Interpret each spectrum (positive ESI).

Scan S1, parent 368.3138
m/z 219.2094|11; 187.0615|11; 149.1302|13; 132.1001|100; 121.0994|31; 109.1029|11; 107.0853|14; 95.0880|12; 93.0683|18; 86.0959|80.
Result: Ion C22H42NO3+, likely [M+H]+ of C22H41NO3; structure open. Class: Carboxylic acids and derivatives. Estimated probability 0.79. It comes off at 7.8 min.

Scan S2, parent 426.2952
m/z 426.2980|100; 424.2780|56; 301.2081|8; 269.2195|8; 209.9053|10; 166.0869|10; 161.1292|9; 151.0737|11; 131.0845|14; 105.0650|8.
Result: Composition C25H41NNaO3+; not identified further. Another ion of the same compound would help confirm this. It comes off at 7.7 min.

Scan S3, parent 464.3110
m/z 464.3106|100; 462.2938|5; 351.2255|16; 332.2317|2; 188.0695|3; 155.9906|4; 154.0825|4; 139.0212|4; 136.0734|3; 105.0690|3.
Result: Composition C28H43NNaO3+; not identified further. Another ion of the same compound would help confirm this. It comes off at 7.9 min.

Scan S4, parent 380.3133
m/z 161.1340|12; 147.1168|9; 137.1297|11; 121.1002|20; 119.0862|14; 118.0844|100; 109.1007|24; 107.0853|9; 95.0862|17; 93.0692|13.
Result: Composition C23H42NO3+; not identified further. Much of the strong signal is not assigned to this ion. It comes off at 7.7 min.

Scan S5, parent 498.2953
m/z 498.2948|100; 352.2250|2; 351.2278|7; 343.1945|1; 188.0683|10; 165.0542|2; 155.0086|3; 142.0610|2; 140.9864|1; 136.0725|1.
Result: A weak lead: FA 22:6 amide of phenylalanine, C31H41NO3, [M+Na]+. Another ion of the same compound would help confirm this. Estimated probability 0.69. It comes off at 7.9 min.

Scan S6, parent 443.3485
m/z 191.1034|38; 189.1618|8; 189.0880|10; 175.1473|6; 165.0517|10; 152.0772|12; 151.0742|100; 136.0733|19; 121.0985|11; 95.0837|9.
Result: Ion formula probably C29H47O3+. A better scan would help confirm this. Estimated probability 0.74. It comes off at 7.7 min.

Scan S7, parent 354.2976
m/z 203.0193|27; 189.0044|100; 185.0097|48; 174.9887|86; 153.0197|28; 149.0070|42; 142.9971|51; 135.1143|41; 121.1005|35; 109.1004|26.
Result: Ion formula probably C21H40NO3+. A better scan would help confirm this. Much of the strong signal is not assigned to this ion. It comes off at 7.7 min.

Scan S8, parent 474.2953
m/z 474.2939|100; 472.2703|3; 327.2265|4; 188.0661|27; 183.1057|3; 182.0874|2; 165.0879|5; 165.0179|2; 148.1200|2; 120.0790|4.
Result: Ion formula probably C29H41NNaO3+. Another ion of the same compound would help confirm this. Estimated probability 0.87. It comes off at 7.9 min.

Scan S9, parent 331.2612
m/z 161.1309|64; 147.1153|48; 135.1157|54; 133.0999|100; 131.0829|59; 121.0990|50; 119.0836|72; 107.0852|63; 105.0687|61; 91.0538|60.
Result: Composition C22H35O2+; not identified further. A better scan would help confirm this. Estimated probability 0.96. It comes off at 8.0 min.

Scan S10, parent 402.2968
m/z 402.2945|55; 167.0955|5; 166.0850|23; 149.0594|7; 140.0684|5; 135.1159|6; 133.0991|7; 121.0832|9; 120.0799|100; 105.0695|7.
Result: A weak lead: FA 18:2 amide of valine, C23H41NO3, [M+Na]+. Another ion of the same compound would help confirm this. Estimated probability 0.62. It comes off at 7.8 min.

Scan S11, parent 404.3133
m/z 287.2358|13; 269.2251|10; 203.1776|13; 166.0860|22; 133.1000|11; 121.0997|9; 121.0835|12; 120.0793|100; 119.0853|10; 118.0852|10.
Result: Tentatively Phe-C16:0, CCCCCCCCCCCCCCCC(=O)NC(Cc1ccccc1)C(=O)O or a related isomer (C25H41NO3, [M+H]+). A better scan would help confirm this. Estimated probability 0.56. It comes off at 7.7 min.
Candidates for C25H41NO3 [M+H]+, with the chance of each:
  Phe-C16:0, CCCCCCCCCCCCCCCC(=O)NC(Cc1ccccc1)C(=O)O, p=38%
  other, p=62%

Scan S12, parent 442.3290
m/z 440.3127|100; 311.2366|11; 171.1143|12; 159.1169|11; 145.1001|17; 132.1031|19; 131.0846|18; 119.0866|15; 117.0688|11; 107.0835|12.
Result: Assigned ions: 311.2366 C22H31O+, 159.1169 C12H15+, 145.1001 C11H13+, 131.0846 C10H11+, 117.0688 C9H9+. Composition C28H44NO3+; not identified further. It comes off at 7.9 min.

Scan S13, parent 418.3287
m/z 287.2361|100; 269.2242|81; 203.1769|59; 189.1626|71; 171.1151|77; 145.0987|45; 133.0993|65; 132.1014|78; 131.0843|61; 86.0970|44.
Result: Ion formula probably C26H44NO3+. A better scan would help confirm this. Estimated probability 0.88. It comes off at 8.0 min.

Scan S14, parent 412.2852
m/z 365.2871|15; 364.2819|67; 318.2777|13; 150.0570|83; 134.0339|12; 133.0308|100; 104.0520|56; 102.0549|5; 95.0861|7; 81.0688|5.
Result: A weak lead: FA 18:2 amide of methionine, C23H41NO3S, [M+H]+. Estimated probability 0.60. It comes off at 7.6 min.

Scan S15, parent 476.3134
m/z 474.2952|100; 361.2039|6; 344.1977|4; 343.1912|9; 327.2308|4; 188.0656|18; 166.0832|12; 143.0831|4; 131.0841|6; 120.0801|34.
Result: Composition C31H42NO3+; not identified further. A better scan would help confirm this. Much of the strong signal is not assigned to this ion. It comes off at 7.9 min.

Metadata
Organism: Mus musculus
Instrument: impact
Method: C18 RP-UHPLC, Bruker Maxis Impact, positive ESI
Health: healthy
Material: caecum tissue
Extract: methanol-water (1:1)
Project: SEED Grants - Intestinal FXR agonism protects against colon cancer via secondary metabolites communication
Keywords: SEED Grants, Mouse, GNPS, Metabolomics
Accession: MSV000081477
